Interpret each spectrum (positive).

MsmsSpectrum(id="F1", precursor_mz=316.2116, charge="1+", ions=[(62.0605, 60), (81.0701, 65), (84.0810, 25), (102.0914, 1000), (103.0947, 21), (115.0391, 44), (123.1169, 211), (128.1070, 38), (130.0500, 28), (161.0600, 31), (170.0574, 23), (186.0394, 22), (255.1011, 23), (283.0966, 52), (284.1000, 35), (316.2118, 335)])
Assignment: Ion C16H30NO5+, likely [M+H]+ of C16H29NO5; structure open. Likely class: Fatty Acyls. (p = 0.89). Eluted at 2.1 min.
Structure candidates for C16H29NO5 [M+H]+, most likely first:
COC(=O)CCC(=O)OCCN1C(C)(C)CC(O)CC1(C)C (0.11)
CC1(C)CC(OC(=O)CCCC(=O)O)CC(C)(C)N1CCO (in silico) (0.03)
COC(=O)CCC(=O)OC1CC(C)(C)N(CCO)C(C)(C)C1 (in silico) (0.03)
none of these (0.83)
Fragment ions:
316.2118 = C16H30NO5+ precursor
123.1169 = C9H15+
115.0391 = C5H7O3+
102.0914 = C5H12NO+
81.0701 = C6H9+
62.0605 = C2H8NO+

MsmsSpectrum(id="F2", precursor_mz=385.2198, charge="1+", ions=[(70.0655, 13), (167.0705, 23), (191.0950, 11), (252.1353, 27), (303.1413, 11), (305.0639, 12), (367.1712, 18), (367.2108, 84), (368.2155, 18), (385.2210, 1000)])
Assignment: Mass differences fit H2O to 367.2108. Small ions: 167.0705 C9H11O3+, 70.0655 C4H8N+. Possible markers: 70.0655 (proline immonium). Eluted at 2.1 min.

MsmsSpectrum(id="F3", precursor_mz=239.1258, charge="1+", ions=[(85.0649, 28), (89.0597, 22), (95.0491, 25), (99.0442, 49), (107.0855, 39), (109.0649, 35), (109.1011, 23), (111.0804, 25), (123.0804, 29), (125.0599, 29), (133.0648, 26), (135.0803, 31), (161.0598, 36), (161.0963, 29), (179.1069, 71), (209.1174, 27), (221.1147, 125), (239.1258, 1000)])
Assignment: Ion C11H20NaO4+, likely [M+Na]+ of C11H20O4; structure open. A better scan would help confirm this. (p = 0.80). Eluted at 2.1 min.
Fragment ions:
239.1258 = C11H20NaO4+ precursor
221.1147 = C11H18NaO3+ (H2O lost)
179.1069 = C11H15O2+ (H5NaO2 lost)
161.0963 = C11H13O+ (H7NaO3 lost)
135.0803 = C9H11O+
133.0648 = C9H9O+
125.0599 = C7H9O2+
123.0804 = C8H11O+
111.0804 = C7H11O+
109.1011 = C8H13+
109.0649 = C7H9O+
107.0855 = C8H11+
99.0442 = C5H7O2+
95.0491 = C6H7O+
89.0597 = C4H9O2+
85.0649 = C5H9O+

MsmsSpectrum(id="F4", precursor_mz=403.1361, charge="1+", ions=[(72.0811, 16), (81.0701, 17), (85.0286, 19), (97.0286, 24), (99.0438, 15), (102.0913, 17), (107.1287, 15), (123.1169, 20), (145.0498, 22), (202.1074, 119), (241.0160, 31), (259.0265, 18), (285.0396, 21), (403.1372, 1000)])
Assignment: Best ion formula, uncertain: C19H24NaO8+. This ion alone may not settle the call. Eluted at 2.1 min.

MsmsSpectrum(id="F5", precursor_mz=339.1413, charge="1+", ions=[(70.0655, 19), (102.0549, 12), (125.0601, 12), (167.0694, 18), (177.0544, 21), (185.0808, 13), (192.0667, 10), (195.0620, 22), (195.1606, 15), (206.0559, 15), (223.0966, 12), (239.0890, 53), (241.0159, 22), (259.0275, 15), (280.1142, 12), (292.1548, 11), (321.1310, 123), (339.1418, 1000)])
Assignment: Mass differences fit H2O to 321.1310. Small ions: 125.0601 C7H9O2+, 102.0549 C4H8NO2+, 70.0655 C4H8N+. Possible markers: 70.0655 (proline immonium). Eluted at 2.1 min.

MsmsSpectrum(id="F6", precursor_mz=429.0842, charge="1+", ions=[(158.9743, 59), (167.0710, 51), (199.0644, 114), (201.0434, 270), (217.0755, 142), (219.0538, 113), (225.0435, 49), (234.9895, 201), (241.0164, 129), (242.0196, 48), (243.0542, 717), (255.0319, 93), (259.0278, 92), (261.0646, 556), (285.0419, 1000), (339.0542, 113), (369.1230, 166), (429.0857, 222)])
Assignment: Reads as metal adduct ion. (p = 0.53). Eluted at 2.1 min.

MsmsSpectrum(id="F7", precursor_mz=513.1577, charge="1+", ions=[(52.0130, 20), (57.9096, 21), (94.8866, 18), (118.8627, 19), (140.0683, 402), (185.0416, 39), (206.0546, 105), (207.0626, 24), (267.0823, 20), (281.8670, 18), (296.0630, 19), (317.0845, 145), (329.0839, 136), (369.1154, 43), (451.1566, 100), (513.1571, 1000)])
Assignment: Ion C21H30NaO13+, likely [M+Na]+ of C21H30O13; structure open. Likely class: Saccharolipids. (p = 0.93). Eluted at 2.1 min.
Structure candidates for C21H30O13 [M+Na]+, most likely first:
COc1cc(CO)cc(OC)c1OC1OC(COC(=O)CC(C)(O)CC(=O)O)C(O)C(O)C1O (in silico) (0.15)
COc1cc(OC2OC(COC(=O)CC(C)(O)CC(=O)O)C(O)C(O)C2O)cc(OC)c1OC (in silico) (0.06)
none of these (0.79)
Fragment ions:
513.1571 = C21H30NaO13+ precursor
451.1566 = C20H28NaO10+ (CH2O3 lost)
369.1154 = C15H22NaO9+
329.0839 = C12H18NaO9+
317.0845 = C11H18NaO9+
207.0626 = C9H12NaO4+
206.0546 = C9H11NaO4+•
185.0416 = C6H10NaO5+

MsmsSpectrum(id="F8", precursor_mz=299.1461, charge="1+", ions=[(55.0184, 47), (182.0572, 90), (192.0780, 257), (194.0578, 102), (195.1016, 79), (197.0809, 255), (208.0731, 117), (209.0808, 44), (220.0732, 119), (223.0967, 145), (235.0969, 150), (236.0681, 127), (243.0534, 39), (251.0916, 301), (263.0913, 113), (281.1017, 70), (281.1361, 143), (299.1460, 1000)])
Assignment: Mass differences fit H2O to 281.1361. Small ions: 55.0184 C3H3O+. Eluted at 2.1 min.

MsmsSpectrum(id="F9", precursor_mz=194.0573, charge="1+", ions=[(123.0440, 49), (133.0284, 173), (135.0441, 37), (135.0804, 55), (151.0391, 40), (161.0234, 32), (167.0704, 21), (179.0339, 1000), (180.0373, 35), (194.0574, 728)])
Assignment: Likely calcium adduct ion: CaC4H14N2O4+. (p = 0.63). Eluted at 2.2 min.

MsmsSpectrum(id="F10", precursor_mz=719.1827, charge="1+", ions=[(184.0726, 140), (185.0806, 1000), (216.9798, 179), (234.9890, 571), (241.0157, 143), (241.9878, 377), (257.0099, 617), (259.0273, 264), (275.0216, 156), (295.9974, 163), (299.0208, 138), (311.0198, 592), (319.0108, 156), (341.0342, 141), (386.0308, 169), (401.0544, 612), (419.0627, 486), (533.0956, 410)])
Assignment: Unassigned. Eluted at 2.2 min.

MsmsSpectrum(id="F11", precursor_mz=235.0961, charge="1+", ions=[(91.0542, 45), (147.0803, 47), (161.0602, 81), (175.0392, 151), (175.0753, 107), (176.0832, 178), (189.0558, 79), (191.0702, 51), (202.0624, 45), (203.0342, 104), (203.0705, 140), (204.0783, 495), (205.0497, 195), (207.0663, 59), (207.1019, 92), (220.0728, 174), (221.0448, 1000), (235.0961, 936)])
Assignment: Composition C13H15O4+; not identified further. (p = 1.00). Eluted at 2.2 min.
Structure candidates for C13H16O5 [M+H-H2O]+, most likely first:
Methyl 3,4,5-trimethoxycinnamate, COC(=O)C=Cc1cc(OC)c(OC)c(OC)c1 (0.15)
none of these (0.85)
Fragment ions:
235.0961 = C13H15O4+ precursor
220.0728 = C12H12O4+•
207.1019 = C12H15O3+ (CO lost)
205.0497 = C11H9O4+ (C2H6 lost)
204.0783 = C12H12O3+•
203.0705 = C12H11O3+ (CH4O lost)
191.0702 = C11H11O3+ (C2H4O lost)
176.0832 = C11H12O2+•
175.0753 = C11H11O2+ (C2H4O2 lost)
175.0392 = C10H7O3+ (C3H8O lost)
161.0602 = C10H9O2+ (C3H6O2 lost)
147.0803 = C10H11O+ (C3H4O3 lost)
91.0542 = C7H7+

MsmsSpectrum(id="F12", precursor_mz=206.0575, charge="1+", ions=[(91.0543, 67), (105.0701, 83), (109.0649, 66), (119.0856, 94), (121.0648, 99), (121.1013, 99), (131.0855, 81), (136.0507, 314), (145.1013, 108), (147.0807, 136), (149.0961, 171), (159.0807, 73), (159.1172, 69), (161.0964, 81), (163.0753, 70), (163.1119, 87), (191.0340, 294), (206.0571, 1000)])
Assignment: Small ions: 109.0649 C7H9O+, 91.0543 C7H7+. Possible markers: 91.0543 (benzyl or tropylium). Eluted at 2.2 min.

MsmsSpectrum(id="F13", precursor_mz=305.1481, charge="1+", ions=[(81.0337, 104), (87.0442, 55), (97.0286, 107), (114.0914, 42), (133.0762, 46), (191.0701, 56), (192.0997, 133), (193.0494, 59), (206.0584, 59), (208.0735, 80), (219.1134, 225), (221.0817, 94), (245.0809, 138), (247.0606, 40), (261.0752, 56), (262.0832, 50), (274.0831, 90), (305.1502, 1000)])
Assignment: Small ions: 133.0762 C8H9N2+, 114.0914 C6H12NO+, 97.0286 C5H5O2+, 87.0442 C4H7O2+, 81.0337 C5H5O+. Eluted at 2.2 min.

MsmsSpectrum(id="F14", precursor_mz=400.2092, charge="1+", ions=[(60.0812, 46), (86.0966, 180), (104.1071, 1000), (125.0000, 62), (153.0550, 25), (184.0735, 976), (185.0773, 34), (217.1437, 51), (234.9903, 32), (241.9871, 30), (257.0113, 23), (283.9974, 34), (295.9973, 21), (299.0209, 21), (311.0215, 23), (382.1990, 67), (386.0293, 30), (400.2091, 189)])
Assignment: A weak lead: LPC 8:0;O, C16H34NO8P, [M+H]+. (p = 0.62). Eluted at 2.2 min.
Fragment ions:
400.2091 = C16H35NO8P+ precursor
382.1990 = C16H33NO7P+ (H2O lost)
217.1437 = C11H21O4+
184.0735 = C5H15NO4P+
125.0000 = C2H6O4P+
104.1071 = C5H14NO+
86.0966 = C5H12N+
60.0812 = C3H10N+

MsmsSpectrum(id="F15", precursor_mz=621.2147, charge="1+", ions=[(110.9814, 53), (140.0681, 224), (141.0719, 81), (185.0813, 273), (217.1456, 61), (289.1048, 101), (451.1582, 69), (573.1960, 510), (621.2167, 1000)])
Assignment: Composition C28H38NaO14+; not identified further. A better scan would help confirm this. (p = 0.91). Eluted at 2.2 min.
Fragment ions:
621.2167 = C28H38NaO14+ precursor
573.1960 = C27H34NaO12+ (CH4O2 lost)
451.1582 = C20H28NaO10+
289.1048 = C14H18NaO5+
185.0813 = C9H13O4+

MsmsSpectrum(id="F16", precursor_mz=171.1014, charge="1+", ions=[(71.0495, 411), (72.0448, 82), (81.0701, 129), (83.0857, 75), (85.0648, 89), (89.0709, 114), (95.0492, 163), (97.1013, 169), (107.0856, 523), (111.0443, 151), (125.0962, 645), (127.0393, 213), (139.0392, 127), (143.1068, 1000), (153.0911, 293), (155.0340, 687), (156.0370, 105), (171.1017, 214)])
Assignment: Ion C9H15O3+, likely [M+H]+ of C9H14O3; structure open. (p = 0.86). Eluted at 2.2 min.
Structure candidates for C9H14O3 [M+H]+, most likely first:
3-butyl-5-hydroxy-5-methylfuran-2-one, CCCCC1=CC(C)(O)OC1=O (0.06)
4-butyl-3-hydroxy-2-methyl-2H-furan-5-one, CCCCC1=C(O)C(C)OC1=O (0.04)
5-pentanoyloxolan-2-one, CCCCC(=O)C1CCC(=O)O1 (0.04)
none of these (0.86)
Fragment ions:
171.1017 = C9H15O3+ precursor
153.0911 = C9H13O2+ (H2O lost)
143.1068 = C8H15O2+ (CO lost)
127.0393 = C6H7O3+ (C3H8 lost)
125.0962 = C8H13O+ (CH2O2 lost)
111.0443 = C6H7O2+ (C3H8O lost)
107.0856 = C8H11+ (CH2O2 + H2O lost)
97.1013 = C7H13+ (C2H2O3 lost)
95.0492 = C6H7O+ (C3H8O2 lost)
85.0648 = C5H9O+ (C4H6O2 lost)
83.0857 = C6H11+ (C3H4O3 lost)
81.0701 = C6H9+ (C3H6O3 lost)
71.0495 = C4H7O+

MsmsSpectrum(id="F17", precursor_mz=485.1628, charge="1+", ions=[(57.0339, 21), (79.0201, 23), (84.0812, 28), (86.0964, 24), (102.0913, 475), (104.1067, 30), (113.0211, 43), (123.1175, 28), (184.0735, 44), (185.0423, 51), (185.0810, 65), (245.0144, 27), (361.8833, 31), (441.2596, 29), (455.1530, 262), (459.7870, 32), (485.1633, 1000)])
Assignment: Mass differences fit CH2O to 455.1530. Small ions: 123.1175 C9H15+, 104.1067 C5H14NO+, 102.0913 C5H12NO+, 86.0964 C5H12N+, 84.0812 C5H10N+. Eluted at 2.2 min.

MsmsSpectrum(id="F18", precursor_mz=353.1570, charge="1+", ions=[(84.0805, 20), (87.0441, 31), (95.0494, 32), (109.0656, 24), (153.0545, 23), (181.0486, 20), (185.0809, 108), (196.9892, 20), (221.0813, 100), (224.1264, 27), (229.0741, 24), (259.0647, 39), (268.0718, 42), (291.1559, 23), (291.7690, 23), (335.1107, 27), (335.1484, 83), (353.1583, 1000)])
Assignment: Small ions: 153.0545 C8H9O3+, 95.0494 C6H7O+, 87.0441 C4H7O2+, 84.0805 C5H10N+. Possible markers: 84.0805 (lysine or pipecolate immonium). Eluted at 2.2 min.

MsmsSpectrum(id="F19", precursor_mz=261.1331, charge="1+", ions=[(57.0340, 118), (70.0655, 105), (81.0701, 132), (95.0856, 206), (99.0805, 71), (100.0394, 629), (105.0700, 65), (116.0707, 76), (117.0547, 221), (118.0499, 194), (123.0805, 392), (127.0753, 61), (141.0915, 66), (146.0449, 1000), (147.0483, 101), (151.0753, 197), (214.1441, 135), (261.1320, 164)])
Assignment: Mass differences fit C6H12O6 to 81.0701. Small ions: 141.0915 C8H13O2+, 127.0753 C7H11O2+, 123.0805 C8H11O+, 117.0547 C5H9O3+, 116.0707 C5H10NO2+, 100.0394 C4H6NO2+, 99.0805 C6H11O+, 95.0856 C7H11+, 81.0701 C6H9+, 70.0655 C4H8N+, 57.0340 C3H5O+. Eluted at 2.3 min.

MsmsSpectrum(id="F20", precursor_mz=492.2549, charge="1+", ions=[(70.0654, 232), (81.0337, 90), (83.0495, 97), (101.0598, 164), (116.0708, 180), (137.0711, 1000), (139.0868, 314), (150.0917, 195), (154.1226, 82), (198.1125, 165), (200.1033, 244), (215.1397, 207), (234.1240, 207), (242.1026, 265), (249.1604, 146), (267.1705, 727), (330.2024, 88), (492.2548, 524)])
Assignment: Ranked ion formulas (unconfirmed): C21H38N3O10+ (score 0.79, explains 100%). The first would be C21H37N3O10 as [M+H]+. Assuming C21H38N3O10+: main product ions: 330.2024 C15H28N3O5+, 267.1705 C14H23N2O3+, 249.1604 C14H21N2O2+, 242.1026 C11H16NO5+, 234.1240 C12H16N3O2+, 215.1397 C10H19N2O3+, 200.1033 C8H14N3O3+, 198.1125 C10H16NO3+, 154.1226 C9H16NO+, 150.0917 C9H12NO+, 139.0868 C7H11N2O+, 137.0711 C7H9N2O+, 116.0708 C5H10NO2+, 101.0598 C5H9O2+, 83.0495 C5H7O+, 81.0337 C5H5O+, 70.0654 C4H8N+. Eluted at 2.3 min.

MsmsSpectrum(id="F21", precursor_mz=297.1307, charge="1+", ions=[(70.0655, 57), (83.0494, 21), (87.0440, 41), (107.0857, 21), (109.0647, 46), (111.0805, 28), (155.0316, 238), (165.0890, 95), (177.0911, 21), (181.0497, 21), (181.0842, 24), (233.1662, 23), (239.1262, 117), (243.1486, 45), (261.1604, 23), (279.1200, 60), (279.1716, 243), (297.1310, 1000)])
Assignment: Mass differences fit H2O to 279.1200, C5H8O4 to 165.0890. Small ions: 111.0805 C7H11O+, 109.0647 C7H9O+, 107.0857 C8H11+, 87.0440 C4H7O2+, 83.0494 C5H7O+, 70.0655 C4H8N+. Possible markers: 70.0655 (proline immonium). Eluted at 2.3 min.

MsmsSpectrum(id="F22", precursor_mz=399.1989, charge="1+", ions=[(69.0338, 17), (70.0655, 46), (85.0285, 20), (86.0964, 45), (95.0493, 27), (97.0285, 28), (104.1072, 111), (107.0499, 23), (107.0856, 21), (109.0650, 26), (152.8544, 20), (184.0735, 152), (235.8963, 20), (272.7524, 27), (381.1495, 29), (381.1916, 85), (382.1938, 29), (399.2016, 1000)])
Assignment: Small ions: 109.0650 C7H9O+, 107.0856 C8H11+, 104.1072 C5H14NO+, 97.0285 C5H5O2+, 95.0493 C6H7O+, 86.0964 C5H12N+, 85.0285 C4H5O2+, 70.0655 C4H8N+, 69.0338 C4H5O+. Possible markers: 104.1072 (choline), 70.0655 (proline immonium). Eluted at 2.3 min.

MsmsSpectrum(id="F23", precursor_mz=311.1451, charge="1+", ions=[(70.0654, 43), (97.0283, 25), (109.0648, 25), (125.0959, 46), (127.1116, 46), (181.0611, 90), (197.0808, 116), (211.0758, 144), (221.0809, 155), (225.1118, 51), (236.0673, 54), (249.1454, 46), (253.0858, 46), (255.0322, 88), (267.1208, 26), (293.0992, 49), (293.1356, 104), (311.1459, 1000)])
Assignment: Mass differences fit H2O to 293.1356. Small ions: 127.1116 C8H15O+, 125.0959 C8H13O+, 109.0648 C7H9O+, 97.0283 C5H5O2+, 70.0654 C4H8N+. Possible markers: 70.0654 (proline immonium). Eluted at 2.3 min.

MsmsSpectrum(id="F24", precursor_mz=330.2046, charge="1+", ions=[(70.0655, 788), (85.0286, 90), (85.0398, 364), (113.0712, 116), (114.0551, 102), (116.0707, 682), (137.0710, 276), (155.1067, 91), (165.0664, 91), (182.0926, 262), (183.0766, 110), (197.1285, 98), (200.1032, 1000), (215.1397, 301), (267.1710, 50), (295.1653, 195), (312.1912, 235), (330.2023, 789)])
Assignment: Small ions: 155.1067 C9H15O2+, 137.0710 C7H9N2O+, 116.0707 C5H10NO2+, 114.0551 C5H8NO2+, 113.0712 C5H9N2O+, 85.0398 C3H5N2O+, 85.0286 C4H5O2+, 70.0655 C4H8N+. Possible markers: 70.0655 (proline immonium). Eluted at 2.3 min.

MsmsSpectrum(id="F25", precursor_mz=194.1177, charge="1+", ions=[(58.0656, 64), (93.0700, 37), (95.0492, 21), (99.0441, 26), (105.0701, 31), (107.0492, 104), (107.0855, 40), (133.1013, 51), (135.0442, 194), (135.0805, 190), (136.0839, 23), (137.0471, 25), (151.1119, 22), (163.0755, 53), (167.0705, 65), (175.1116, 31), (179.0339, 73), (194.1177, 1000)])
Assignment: Ion C11H16NO2+, likely [M+H]+ of C11H15NO2; structure open. (p = 0.85). Eluted at 2.3 min.
Structure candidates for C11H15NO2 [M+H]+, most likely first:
3,4-Methylenedioxy-N-methylamphetamine (MDMA), CNC(C)Cc1ccc2c(c1)OCO2 (0.27)
none of these (0.73)
Fragment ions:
194.1177 = C11H16NO2+ precursor
163.0755 = C10H11O2+ (CH5N lost)
151.1119 = C10H15O+ (HNCO lost)
135.0805 = C9H11O+ (C2H5NO lost)
135.0442 = C8H7O2+ (C3H9N lost)
133.1013 = C10H13+ (CH3NO2 lost)
107.0855 = C8H11+ (C3H5NO2 lost)
107.0492 = C7H7O+ (C4H9NO lost)
105.0701 = C8H9+ (C3H7NO2 lost)
99.0441 = C5H7O2+ (C6H9N lost)
95.0492 = C6H7O+ (C5H9NO lost)
93.0700 = C7H9+
58.0656 = C3H8N+

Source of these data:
Mass spectrometer: Q Exactive
Run details: run type: blank; method: C18 RP-UHPLC Q Exactive positive
Data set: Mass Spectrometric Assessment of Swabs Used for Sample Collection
Tags: Swab, metabolomics, GNPS, feces
Accession: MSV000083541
